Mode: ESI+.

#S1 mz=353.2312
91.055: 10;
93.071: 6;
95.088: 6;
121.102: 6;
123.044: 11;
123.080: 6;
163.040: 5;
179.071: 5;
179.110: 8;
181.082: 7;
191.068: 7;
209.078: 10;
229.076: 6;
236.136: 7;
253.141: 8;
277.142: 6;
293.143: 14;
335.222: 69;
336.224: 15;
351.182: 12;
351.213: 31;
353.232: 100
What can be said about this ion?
Precursor loses H2O to 335.222. Small ions: 93.071 C7H9+, 91.055 C7H7+. Formula candidates: C15H33N2O7+ (64% of fragment height). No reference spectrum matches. Elutes at 347 s.

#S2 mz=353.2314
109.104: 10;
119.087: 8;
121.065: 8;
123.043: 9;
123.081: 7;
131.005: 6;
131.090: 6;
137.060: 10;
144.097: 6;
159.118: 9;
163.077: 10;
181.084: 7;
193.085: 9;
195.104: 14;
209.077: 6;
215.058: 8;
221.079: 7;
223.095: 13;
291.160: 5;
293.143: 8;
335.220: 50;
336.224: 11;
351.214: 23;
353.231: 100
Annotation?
Precursor loses H2O to 335.220. Small ions: 109.104 C8H13+. Formula candidates: C15H33N2O7+ (68% of fragment height). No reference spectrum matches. Elutes at 352 s.

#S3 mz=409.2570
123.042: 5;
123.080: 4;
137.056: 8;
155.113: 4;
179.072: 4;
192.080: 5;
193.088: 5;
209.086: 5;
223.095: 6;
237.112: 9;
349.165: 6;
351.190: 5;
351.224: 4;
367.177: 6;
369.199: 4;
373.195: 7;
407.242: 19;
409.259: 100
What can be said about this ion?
Formula candidates: C18H37N2O8+ (67% of fragment height). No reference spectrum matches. Elutes at 356 s.

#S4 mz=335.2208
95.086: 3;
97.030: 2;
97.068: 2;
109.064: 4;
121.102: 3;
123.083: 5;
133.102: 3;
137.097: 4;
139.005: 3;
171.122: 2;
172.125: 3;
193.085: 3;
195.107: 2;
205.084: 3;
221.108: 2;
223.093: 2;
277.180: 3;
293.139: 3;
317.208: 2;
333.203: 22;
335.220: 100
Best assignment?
Formula candidates: C15H31N2O6+ (83% of fragment height). Top candidate: [M+H]+ of C15H30N2O6. If C15H31N2O6+: peaks explained: 317.208 C15H29N2O5+, 277.180 C12H25N2O5+, 223.093 C7H15N2O6+, 205.084 C7H13N2O5+, 193.085 C6H13N2O5+, 137.097 C9H13O+, 133.102 C10H13+, 123.083 C8H11O+, 121.102 C9H13+, 109.064 C7H9O+, 97.030 C5H5O2+, 95.086 C7H11+. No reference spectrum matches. Elutes at 365 s.

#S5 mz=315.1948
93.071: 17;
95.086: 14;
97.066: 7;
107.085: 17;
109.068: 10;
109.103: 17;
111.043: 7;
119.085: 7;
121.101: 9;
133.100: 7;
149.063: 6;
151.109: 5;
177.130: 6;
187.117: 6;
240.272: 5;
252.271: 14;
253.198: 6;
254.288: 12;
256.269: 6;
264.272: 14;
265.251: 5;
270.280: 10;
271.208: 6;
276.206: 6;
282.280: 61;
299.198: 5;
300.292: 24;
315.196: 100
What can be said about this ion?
Tentative composition C20H27O3+. This scan alone may not settle the call. Elutes at 390 s.

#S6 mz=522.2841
81.075: 8;
93.071: 10 C7H9+;
95.087: 11 C7H11+;
107.088: 11;
109.104: 9 C8H13+;
123.082: 8 C8H11O+;
123.118: 7 C9H15+;
135.118: 9 C10H15+;
156.033: 7;
184.073: 9 C5H15NO4P+;
189.048: 8;
207.175: 9 C14H23O+;
209.080: 8;
221.188: 7;
237.112: 9;
251.129: 8 C14H19O4+;
277.140: 8;
279.116: 8 C15H20O3P+;
295.112: 9;
309.139: 11;
323.150: 10;
333.201: 8;
335.218: 32;
337.173: 14;
337.274: 100 C21H37O3+;
338.278: 22;
339.281: 13;
349.166: 9 C12H30O9P+
What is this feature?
A weak lead: LPS 18:2, C24H44NO9P, [M+H]+. Elutes at 395 s.

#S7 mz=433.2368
79.055: 19 C6H7+;
81.072: 14 C6H9+;
93.070: 14 C7H9+;
95.086: 24 C7H11+;
98.985: 23 H4O4P+;
107.087: 17 C8H11+;
109.104: 11 C8H13+;
119.085: 8 C9H11+;
121.104: 9;
123.120: 10;
131.085: 12 C10H11+;
133.101: 8;
135.118: 13 C10H15+;
145.103: 8 C11H13+;
149.134: 8 C11H17+;
155.013: 11;
159.119: 10 C12H15+;
161.135: 12 C12H17+;
163.149: 14 C12H19+;
173.022: 19 C3H10O6P+;
173.134: 10 C13H17+;
184.075: 17;
187.148: 10 C14H19+;
243.215: 12 C18H27+;
261.222: 42 C18H29O+;
335.259: 100 C21H35O3+ (loss of H3PO4);
336.266: 16;
369.194: 9
Annotation?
Ion C21H38O7P+, likely [M+H]+ of C21H37O7P; structure open. Class: Glycerophospholipids. Elutes at 403 s.

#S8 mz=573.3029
123.041: 5;
155.012: 15 C3H8O5P+;
313.275: 100 C19H37O3+;
314.279: 24;
335.074: 5 C9H20O11P+
What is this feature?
Probably LPI 16:0, C25H49O12P, as [M+H]+. Elutes at 407 s.

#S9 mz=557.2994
83.087: 4 C6H11+;
85.102: 6 C6H13+;
95.087: 8 C7H11+;
109.102: 13 C8H13+;
123.118: 6 C9H15+;
239.238: 49 C16H31O+;
240.242: 11;
257.250: 12 C16H33O2+;
313.275: 100 C19H37O3+;
314.279: 19;
331.285: 5 C19H39O4+
Best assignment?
A weak lead: SQMG 16:0, C25H48O11S, [M+H]+. Elutes at 418 s.

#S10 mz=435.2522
81.071: 14 C6H9+;
83.087: 5 C6H11+;
95.087: 21 C7H11+;
98.985: 27 H4O4P+;
105.071: 4 C8H9+;
107.087: 7 C8H11+;
109.102: 15 C8H13+;
119.087: 4 C9H11+;
121.102: 7 C9H13+;
123.118: 6 C9H15+;
133.102: 7 C10H13+;
147.118: 7 C11H15+;
155.012: 20 C3H8O5P+;
161.134: 4 C12H17+;
173.022: 9 C3H10O6P+;
245.227: 6 C18H29+;
263.239: 14 C18H31O+;
337.275: 100 C21H37O3+ (loss of H3PO4);
338.279: 19
Annotation?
A weak lead: LPA 18:2, C21H39O7P, [M+H]+. The call may need more than this one scan. Elutes at 423 s.

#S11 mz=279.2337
65.040: 10 C5H5+;
67.055: 35 C5H7+;
77.038: 7 C6H5+;
79.055: 50 C6H7+;
81.071: 91 C6H9+;
91.054: 10 C7H7+;
93.070: 67 C7H9+;
95.086: 100 C7H11+;
97.067: 13 C6H9O+;
105.071: 19 C8H9+;
107.087: 47 C8H11+;
109.068: 12;
109.101: 23 C8H13+;
119.087: 21 C9H11+;
121.102: 25 C9H13+;
123.081: 12 C8H11O+;
123.117: 8 C9H15+;
131.085: 14;
133.102: 23 C10H13+;
135.118: 30 C10H15+;
145.101: 9 C11H13+;
147.117: 13 C11H15+;
149.134: 20 C11H17+;
154.942: 10;
177.128: 11 C12H17O+;
191.145: 8 C13H19O+ (loss of C5H12O);
221.118: 8;
277.221: 17
What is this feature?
Probably FA 18:3, C18H30O2, as [M+H]+. Elutes at 427 s.

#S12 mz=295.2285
67.055: 26 C5H7+;
79.056: 64 C6H7+;
81.071: 63 C6H9+;
83.051: 26 C5H7O+;
83.087: 32 C6H11+;
91.055: 55 C7H7+;
93.071: 100 C7H9+;
94.075: 18;
95.050: 29 C6H7O+;
95.087: 89 C7H11+;
97.065: 28 C6H9O+;
105.071: 47 C8H9+;
107.050: 18 C7H7O+;
107.087: 62 C8H11+;
109.067: 22 C7H9O+;
109.102: 43 C8H13+;
117.071: 19 C9H9+;
119.087: 50 C9H11+;
121.103: 35 C9H13+;
133.103: 36 C10H13+;
135.118: 55 C10H15+;
137.098: 31 C9H13O+;
151.113: 87 C10H15O+;
153.129: 34 C10H17O+;
161.133: 41 C12H17+;
163.114: 32 C11H15O+;
179.145: 81 C12H19O+;
277.218: 22 C18H29O2+ (loss of H2O)
Best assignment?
A weak lead: FA 18:3;O, C18H30O3, [M+H]+. Elutes at 430 s.

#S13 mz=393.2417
95.087: 16 C7H11+;
98.986: 44 H4O4P+;
116.997: 4;
121.100: 4;
123.042: 5;
123.080: 4;
135.117: 6 C10H15+;
139.007: 4;
149.023: 6 C8H5O3+;
155.012: 100 C3H8O5P+;
157.020: 6;
163.075: 6;
181.085: 4;
209.078: 7;
391.236: 6
What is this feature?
Composition C19H38O6P+; not identified further. Elutes at 443 s.

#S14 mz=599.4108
119.086: 9 C9H11+;
123.044: 27;
137.058: 14;
145.103: 15 C11H13+;
147.081: 10 C10H11O+;
151.076: 11 C9H11O2+;
157.101: 16;
165.093: 68 C10H13O2+;
166.095: 9;
177.090: 9;
181.085: 11;
193.087: 9 C11H13O3+;
197.080: 12;
203.145: 35 C14H19O+;
207.140: 8 C13H19O2+;
209.079: 13;
221.155: 100 C14H21O2+;
222.158: 32;
247.172: 25 C16H23O2+;
267.122: 10 C21H15+;
271.116: 10 C20H15O+;
299.205: 12 C20H27O2+;
311.148: 10 C23H19O+;
341.158: 14 C24H21O2+;
341.208: 12;
427.277: 14;
519.349: 12 C34H47O4+ (loss of C6H8);
599.411: 35 C40H55O4+ (precursor)
Which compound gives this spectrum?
Tentative composition C40H55O4+. Class: Prenol lipids. This scan alone may not settle the call. Elutes at 450 s.

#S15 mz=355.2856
67.055: 16 C5H7+;
79.056: 16 C6H7+;
81.071: 57 C6H9+;
83.088: 17 C6H11+;
91.056: 10 C7H7+;
93.071: 33 C7H9+;
95.087: 100 C7H11+;
97.103: 14 C7H13+;
105.071: 30 C8H9+;
107.087: 23 C8H11+;
109.103: 46 C8H13+;
119.087: 20 C9H11+;
121.102: 23 C9H13+;
123.079: 13;
123.118: 24 C9H15+;
133.102: 34 C10H13+;
135.118: 21 C10H15+;
137.136: 18;
147.120: 23;
149.134: 32 C11H17+;
161.133: 41 C12H17+;
163.149: 22 C12H19+;
177.165: 10 C13H21+;
209.080: 22;
245.228: 42 C18H29+;
263.240: 28 C18H31O+ (loss of C3H8O3);
337.273: 21;
355.283: 11
What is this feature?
Ion C21H39O4+, likely [M+H]+ of C21H38O4; structure open. Elutes at 479 s.

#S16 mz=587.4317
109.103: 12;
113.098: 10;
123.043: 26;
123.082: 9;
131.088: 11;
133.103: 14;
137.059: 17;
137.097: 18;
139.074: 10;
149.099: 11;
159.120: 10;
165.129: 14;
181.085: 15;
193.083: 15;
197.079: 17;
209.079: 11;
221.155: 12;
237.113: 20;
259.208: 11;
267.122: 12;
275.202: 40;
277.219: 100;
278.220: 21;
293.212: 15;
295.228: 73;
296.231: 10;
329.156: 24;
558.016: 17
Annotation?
Small ions: 133.103 C10H13+, 131.088 C10H11+, 109.103 C8H13+. Formula: undetermined. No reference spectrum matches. Elutes at 548 s.

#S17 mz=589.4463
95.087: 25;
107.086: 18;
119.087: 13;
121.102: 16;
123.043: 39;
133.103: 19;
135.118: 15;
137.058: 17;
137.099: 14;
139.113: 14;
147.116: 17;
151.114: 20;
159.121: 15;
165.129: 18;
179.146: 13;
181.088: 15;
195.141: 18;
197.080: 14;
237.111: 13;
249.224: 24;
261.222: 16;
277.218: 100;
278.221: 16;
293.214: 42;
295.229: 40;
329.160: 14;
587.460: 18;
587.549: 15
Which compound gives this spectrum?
Small ions: 137.099 C9H13O+, 135.118 C10H15+, 133.103 C10H13+, 119.087 C9H11+, 95.087 C7H11+. Formula: undetermined. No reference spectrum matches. Elutes at 559 s.

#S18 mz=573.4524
95.087: 13 C7H11+;
105.072: 8 C8H9+;
109.102: 9 C8H13+;
121.103: 11 C9H13+;
123.043: 23;
123.080: 8;
123.117: 7 C9H15+;
133.102: 7 C10H13+;
135.120: 12;
137.059: 12;
137.097: 15 C9H13O+;
139.114: 11 C9H15O+;
147.118: 14 C11H15+;
149.135: 9 C11H17+;
179.148: 8;
181.086: 11 C10H13O3+;
195.102: 10 C11H15O3+;
197.080: 12;
209.080: 9;
237.111: 9;
251.127: 8;
261.222: 11 C18H29O+;
277.219: 100 C18H29O2+;
278.221: 17;
295.229: 70 C18H31O3+;
296.231: 18;
329.157: 9;
573.447: 11
Best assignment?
Tentative composition C36H61O5+. This scan alone may not settle the call. Elutes at 561 s.

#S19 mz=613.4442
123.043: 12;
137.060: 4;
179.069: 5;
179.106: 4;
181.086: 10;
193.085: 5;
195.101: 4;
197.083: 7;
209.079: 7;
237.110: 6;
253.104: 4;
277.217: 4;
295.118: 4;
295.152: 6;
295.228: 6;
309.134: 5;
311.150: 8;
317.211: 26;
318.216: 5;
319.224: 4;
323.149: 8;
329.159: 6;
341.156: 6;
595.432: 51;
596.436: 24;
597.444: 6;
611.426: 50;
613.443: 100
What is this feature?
Tentative composition C36H62NaO6+. This scan alone may not settle the call. Elutes at 562 s.

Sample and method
Source given for the study: food metagenome
MS platform: maXis
Material: food and beverage
Method: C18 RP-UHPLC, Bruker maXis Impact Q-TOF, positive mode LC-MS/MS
Extract: ethanol
Study: Global Foodomics dataset 3500
